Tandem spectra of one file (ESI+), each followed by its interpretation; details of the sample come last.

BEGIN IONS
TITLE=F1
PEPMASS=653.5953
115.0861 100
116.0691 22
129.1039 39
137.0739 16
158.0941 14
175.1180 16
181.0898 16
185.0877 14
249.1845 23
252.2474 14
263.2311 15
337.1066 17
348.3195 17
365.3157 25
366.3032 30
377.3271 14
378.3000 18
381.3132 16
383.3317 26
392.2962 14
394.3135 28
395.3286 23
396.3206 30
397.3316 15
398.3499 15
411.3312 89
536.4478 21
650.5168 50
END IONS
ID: Small ions: 129.1039 C6H13N2O+, 116.0691 C5H10NO2+, 115.0861 C5H11N2O+. No formula scored well. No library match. Elutes at 11.5 min.

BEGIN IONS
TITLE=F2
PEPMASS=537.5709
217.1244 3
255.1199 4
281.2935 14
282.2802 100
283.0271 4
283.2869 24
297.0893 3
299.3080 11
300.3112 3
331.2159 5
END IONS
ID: Formula candidates: C35H73N2O+, score 0.32. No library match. Elutes at 12.5 min.

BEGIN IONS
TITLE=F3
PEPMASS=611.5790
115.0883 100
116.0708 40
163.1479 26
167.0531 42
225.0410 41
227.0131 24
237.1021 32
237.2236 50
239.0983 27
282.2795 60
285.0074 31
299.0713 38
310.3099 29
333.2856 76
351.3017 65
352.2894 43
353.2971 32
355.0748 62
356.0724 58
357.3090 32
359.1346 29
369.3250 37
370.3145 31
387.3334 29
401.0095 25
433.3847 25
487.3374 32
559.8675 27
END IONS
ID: Small ions: 116.0708 C5H10NO2+, 115.0883 C5H11N2O+. No formula scored well. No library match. Elutes at 12.4 min.

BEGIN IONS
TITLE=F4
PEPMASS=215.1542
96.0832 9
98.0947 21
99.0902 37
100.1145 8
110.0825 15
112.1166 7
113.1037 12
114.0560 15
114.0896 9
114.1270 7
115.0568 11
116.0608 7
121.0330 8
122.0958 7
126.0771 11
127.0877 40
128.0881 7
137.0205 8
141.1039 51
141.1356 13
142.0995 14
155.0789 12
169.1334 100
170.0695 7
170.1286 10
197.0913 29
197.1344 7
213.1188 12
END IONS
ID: Small ions: 141.1039 C7H13N2O+, 99.0902 C5H11N2+, 98.0947 C6H12N+. No formula scored well. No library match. Elutes at 8.5 min.

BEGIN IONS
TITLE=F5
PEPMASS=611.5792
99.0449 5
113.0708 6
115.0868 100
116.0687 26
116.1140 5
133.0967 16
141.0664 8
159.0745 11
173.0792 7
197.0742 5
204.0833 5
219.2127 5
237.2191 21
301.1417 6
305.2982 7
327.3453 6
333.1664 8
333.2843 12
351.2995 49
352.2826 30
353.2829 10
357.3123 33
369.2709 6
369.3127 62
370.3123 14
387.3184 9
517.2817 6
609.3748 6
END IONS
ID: Small ions: 116.0687 C5H10NO2+, 115.0868 C5H11N2O+. No formula scored well. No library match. Elutes at 12.2 min.

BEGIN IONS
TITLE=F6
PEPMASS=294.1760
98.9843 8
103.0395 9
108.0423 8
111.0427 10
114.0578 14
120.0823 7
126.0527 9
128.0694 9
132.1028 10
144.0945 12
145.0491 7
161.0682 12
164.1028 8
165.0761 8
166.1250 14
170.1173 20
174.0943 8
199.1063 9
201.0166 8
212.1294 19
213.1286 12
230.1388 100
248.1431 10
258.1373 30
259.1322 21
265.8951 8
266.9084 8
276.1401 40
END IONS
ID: No formula scored well. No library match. Elutes at 5.7 min.

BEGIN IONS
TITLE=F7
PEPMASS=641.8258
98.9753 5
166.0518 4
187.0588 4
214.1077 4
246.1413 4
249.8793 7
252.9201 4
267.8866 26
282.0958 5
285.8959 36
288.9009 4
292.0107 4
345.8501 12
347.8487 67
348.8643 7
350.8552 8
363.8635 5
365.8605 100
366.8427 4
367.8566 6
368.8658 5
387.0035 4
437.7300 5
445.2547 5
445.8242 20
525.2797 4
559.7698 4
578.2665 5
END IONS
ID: Reads as inorganic or metal-containing ion. Estimated probability 0.80. Elutes at 5.4 min.

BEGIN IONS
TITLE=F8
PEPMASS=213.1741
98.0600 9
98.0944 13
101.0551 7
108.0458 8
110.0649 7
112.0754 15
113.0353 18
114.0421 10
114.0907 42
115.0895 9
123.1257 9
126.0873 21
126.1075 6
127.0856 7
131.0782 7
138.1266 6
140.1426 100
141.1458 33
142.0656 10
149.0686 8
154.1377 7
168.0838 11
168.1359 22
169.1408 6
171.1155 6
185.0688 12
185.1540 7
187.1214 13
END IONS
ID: Small ions: 140.1426 C9H18N+. No formula scored well. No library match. Elutes at 9.4 min.

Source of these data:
Source given for the study: Colostethus panamansis
Mass spectrometer: maXis
Sample: medium: R2A broth; setting: ventral skin; extract: ethyl acetate
Project: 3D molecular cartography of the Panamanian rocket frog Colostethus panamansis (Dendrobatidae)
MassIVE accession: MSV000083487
